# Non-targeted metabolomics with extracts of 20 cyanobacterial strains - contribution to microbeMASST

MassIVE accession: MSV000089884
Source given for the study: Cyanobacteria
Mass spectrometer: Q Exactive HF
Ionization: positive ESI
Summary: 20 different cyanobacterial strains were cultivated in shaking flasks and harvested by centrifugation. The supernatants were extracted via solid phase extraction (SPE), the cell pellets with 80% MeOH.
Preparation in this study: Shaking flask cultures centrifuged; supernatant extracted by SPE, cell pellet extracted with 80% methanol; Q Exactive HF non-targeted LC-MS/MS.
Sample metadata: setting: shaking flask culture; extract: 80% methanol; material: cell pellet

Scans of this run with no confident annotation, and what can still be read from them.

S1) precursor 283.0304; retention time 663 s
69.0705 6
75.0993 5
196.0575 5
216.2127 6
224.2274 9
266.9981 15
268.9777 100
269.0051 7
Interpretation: Probably not a sample metabolite as such: iron adduct ion, FeC8H19O5S+. (p = 0.52)

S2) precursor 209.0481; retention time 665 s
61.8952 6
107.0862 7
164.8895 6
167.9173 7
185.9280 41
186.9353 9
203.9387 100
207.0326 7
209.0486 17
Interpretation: Reads as inorganic or metal-containing ion. (p = 0.80)

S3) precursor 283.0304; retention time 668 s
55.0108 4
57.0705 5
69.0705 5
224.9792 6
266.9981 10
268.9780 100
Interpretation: Low-mass fragments fit 69.0705 C5H9+, 57.0705 C4H9+.

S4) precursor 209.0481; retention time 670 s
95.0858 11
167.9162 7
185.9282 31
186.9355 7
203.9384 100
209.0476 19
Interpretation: Reads as inorganic or metal-containing ion. This scan alone may not settle the call. (p = 0.78)

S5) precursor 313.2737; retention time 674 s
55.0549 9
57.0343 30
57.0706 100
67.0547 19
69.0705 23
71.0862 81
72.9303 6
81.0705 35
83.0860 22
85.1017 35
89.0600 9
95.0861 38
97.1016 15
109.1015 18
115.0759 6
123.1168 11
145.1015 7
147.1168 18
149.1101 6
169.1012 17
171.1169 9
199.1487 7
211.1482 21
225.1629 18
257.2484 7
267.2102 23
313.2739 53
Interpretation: Likely the lipid MG 16:0 (C19H38O4, [M+H-H2O]+). (p = 0.82).
Peak assignments: 313.2739 C19H37O3+ precursor | 257.2484 C16H33O2+ | 147.1168 C11H15+ | 145.1015 C11H13+ | 123.1168 C9H15+ | 115.0759 C6H11O2+ | 109.1015 C8H13+ | 97.1016 C7H13+ | 95.0861 C7H11+ | 85.1017 C6H13+ | 83.0860 C6H11+ | 81.0705 C6H9+ | 71.0862 C5H11+ | 69.0705 C5H9+ | 67.0547 C5H7+ | 57.0706 C4H9+ | 57.0343 C3H5O+ | 55.0549 C4H7+

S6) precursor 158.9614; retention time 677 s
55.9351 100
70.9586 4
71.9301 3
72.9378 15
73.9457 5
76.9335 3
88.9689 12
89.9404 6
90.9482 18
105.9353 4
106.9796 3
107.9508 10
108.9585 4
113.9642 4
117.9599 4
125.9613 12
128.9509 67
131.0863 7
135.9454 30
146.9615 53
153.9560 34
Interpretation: Reads as inorganic or metal-containing ion. (p = 0.80)

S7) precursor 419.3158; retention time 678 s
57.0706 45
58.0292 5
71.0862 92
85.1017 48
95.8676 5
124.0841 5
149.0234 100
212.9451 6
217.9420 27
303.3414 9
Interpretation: Ranked ion formulas (unconfirmed): C26H43O4+ 0.85. Top candidate: [M+H]+ of C26H42O4. Under C26H43O4+: fragments: 149.0234 C8H5O3+, 85.1017 C6H13+, 71.0862 C5H11+, 57.0706 C4H9+.

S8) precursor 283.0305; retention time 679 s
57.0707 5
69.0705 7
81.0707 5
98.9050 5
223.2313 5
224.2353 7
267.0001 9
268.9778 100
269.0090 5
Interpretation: Low-mass fragments fit 81.0707 C6H9+, 69.0705 C5H9+.

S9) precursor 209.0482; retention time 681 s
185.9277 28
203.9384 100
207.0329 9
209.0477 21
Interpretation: Reads as inorganic or metal-containing ion. (p = 0.80)

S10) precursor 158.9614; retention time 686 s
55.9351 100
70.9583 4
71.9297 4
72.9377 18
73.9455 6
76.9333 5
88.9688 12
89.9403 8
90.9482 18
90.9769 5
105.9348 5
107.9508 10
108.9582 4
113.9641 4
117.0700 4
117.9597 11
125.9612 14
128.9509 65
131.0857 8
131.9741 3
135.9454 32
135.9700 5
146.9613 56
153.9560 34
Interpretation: Reads as inorganic or metal-containing ion. (p = 0.80)

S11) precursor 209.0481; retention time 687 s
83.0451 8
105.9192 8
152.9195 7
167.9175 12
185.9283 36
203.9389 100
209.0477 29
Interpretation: Reads as inorganic or metal-containing ion. (p = 0.80)

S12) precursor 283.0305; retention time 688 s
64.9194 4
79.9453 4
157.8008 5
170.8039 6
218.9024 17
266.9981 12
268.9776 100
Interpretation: Reads as inorganic or metal-containing ion. (p = 0.65)

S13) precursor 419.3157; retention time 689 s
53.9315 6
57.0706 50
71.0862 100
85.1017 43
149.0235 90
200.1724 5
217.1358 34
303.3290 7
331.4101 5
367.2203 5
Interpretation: Ranked ion formulas (unconfirmed): C26H43O4+ 0.85. Top candidate: [M+H]+ of C26H42O4. Under C26H43O4+: peaks explained: 149.0235 C8H5O3+, 85.1017 C6H13+, 71.0862 C5H11+, 57.0706 C4H9+.

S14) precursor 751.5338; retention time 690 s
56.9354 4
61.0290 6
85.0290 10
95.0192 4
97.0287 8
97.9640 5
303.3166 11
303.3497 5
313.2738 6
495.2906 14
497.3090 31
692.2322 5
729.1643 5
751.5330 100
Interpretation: Low-mass fragments fit 97.0287 C5H5O2+, 85.0290 C4H5O2+, 61.0290 C2H5O2+.

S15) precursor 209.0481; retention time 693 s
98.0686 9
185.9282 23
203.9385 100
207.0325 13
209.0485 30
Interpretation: Reads as inorganic or metal-containing ion. (p = 0.80)

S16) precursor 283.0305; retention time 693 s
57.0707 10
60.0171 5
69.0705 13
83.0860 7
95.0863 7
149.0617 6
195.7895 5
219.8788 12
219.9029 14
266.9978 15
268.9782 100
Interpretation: Reads as inorganic or metal-containing ion. This scan alone may not settle the call. (p = 0.78)
